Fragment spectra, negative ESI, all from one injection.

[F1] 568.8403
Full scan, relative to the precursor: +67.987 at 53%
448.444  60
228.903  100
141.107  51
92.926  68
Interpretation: Likely inorganic or metal-containing ion. A better scan would help confirm this. It comes off at 1118 s. Collision energy 25.

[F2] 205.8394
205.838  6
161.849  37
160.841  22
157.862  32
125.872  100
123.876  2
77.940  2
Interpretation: Likely inorganic or metal-containing ion. It comes off at 1124 s. Collision energy 25.

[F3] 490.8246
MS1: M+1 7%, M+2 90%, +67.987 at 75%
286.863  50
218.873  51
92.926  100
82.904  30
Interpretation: Likely inorganic or metal-containing ion. It comes off at 1126 s. Collision energy 25.

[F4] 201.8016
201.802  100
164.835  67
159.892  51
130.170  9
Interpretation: Likely inorganic or metal-containing ion. A better scan would help confirm this. It comes off at 1127 s. Collision energy 25.

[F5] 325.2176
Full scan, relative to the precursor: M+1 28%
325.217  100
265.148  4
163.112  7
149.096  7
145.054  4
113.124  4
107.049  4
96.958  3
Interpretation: Composition C22H29O2-; not identified further. A better scan would help confirm this. It comes off at 1123 s. Collision energy 25.

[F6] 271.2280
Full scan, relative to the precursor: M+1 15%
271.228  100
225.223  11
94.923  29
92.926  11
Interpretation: Composition C16H31O3-; not identified further. It comes off at 1126 s. Collision energy 25.

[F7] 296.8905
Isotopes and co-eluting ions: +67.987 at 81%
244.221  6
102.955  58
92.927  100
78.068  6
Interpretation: Probably not a sample metabolite as such: salt cluster ion, C3H3O6Cl2Na4-. It comes off at 1120 s. Collision energy 25.

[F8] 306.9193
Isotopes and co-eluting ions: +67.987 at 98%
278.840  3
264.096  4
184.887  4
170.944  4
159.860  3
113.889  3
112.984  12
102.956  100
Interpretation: Likely inorganic or metal-containing ion. It comes off at 1124 s. Collision energy 25.

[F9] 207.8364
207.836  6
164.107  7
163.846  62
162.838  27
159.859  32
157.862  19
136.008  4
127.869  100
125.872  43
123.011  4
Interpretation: Likely inorganic or metal-containing ion. It comes off at 1121 s. Collision energy 25.

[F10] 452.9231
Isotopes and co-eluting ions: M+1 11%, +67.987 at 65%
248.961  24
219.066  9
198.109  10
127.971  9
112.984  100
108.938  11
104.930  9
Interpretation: Likely inorganic or metal-containing ion. It comes off at 1120 s. Collision energy 25.

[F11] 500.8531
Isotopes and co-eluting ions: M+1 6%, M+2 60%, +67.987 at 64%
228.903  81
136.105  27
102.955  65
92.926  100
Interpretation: Likely inorganic or metal-containing ion. A better scan would help confirm this. It comes off at 1121 s. Collision energy 25.

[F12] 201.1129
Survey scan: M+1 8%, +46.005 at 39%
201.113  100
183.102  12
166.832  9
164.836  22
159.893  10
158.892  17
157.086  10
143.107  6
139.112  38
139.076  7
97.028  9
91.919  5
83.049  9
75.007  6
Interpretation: Best ion formula, uncertain: C10H17O4-. A better scan would help confirm this. It comes off at 1126 s. Collision energy 25.

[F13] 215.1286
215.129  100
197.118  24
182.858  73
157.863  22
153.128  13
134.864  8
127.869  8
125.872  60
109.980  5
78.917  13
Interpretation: Best ion formula, uncertain: C11H19O4-. A better scan would help confirm this. The spectrum may be mixed. It comes off at 1125 s. Collision energy 25.

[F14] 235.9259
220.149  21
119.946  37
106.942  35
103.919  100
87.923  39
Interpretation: Likely inorganic or metal-containing ion. The spectrum may be mixed. It comes off at 1123 s. Collision energy 25.

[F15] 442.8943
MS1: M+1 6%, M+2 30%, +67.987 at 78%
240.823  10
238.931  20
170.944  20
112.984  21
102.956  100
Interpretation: Likely inorganic or metal-containing ion. It comes off at 1119 s. Collision energy 25.

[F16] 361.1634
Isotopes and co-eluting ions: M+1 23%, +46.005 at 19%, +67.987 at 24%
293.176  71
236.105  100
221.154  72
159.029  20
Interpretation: Ion C18H26NaO6-, likely [M-H+HCOONa]- of C17H26O4; structure open. Another ion of the same compound would help confirm this. It comes off at 1121 s. Collision energy 25.
Annotated peaks: 221.154 = C14H21O2-; 236.105 = C13H16O4-•; 293.176 = C17H25O4-

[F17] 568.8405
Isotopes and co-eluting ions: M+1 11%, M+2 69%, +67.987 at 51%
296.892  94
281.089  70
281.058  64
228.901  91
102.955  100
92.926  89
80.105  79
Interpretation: Likely inorganic or metal-containing ion. It comes off at 1127 s. Collision energy 25.

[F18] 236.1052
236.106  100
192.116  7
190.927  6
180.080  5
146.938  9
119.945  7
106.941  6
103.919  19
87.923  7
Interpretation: Likely inorganic or metal-containing ion. The spectrum may be mixed. It comes off at 1126 s. Collision energy 25.

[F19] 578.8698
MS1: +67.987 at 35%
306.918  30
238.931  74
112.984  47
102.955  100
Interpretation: Likely inorganic or metal-containing ion. It comes off at 1124 s. Collision energy 25.

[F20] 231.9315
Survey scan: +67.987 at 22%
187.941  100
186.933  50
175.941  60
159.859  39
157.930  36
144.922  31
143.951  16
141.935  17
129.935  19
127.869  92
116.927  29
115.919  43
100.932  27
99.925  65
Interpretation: Likely inorganic or metal-containing ion. It comes off at 1124 s. Collision energy 25.

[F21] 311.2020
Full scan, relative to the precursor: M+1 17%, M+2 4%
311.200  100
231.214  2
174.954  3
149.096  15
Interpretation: Composition C21H27O2-; not identified further. A better scan would help confirm this. It comes off at 1123 s. Collision energy 25.

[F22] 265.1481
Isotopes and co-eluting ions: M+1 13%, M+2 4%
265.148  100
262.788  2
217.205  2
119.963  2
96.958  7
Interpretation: Best ion formula, uncertain: C12H25O4S-. It comes off at 1124 s. Collision energy 25.

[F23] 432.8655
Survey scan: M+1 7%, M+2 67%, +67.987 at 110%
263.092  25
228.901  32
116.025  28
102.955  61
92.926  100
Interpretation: Likely inorganic or metal-containing ion. It comes off at 1123 s. Collision energy 25.

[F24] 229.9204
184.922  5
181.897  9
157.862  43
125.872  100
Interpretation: Likely inorganic or metal-containing ion. It comes off at 1127 s. Collision energy 25.

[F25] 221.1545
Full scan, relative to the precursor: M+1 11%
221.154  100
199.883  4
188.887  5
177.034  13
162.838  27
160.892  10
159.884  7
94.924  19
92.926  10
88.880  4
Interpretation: Composition C14H21O2-; not identified further. May be an in-source fragment. It comes off at 1126 s. Collision energy 25.

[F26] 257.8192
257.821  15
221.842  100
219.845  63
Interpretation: Likely inorganic or metal-containing ion. It comes off at 1121 s. Collision energy 25.

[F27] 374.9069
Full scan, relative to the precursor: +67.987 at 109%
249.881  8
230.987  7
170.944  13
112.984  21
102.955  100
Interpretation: Probably not a sample metabolite as such: salt cluster ion, C5H5O10ClNa5-. It comes off at 1123 s. Collision energy 25.

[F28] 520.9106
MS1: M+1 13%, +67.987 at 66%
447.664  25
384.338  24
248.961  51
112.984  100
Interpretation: Likely inorganic or metal-containing ion. It comes off at 1120 s. Collision energy 25.

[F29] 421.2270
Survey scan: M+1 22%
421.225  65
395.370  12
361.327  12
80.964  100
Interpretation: Best ion formula, uncertain: C20H37O7S-. It comes off at 1125 s. Collision energy 25.

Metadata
Instrument: Thermo Q Exactive Orbitrap
Study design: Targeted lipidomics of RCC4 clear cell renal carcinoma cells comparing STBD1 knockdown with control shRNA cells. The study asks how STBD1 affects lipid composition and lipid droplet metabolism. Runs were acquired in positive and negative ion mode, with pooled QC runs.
This injection: method: negative ion mode; run type: pooled QC; chromatography: Reversed phase; ACQUITY UPLC CSH C18 (150 x 2.1mm,1.7um); sample source: Renal cancer cells (RCC4) Factor Value[Ion
Study: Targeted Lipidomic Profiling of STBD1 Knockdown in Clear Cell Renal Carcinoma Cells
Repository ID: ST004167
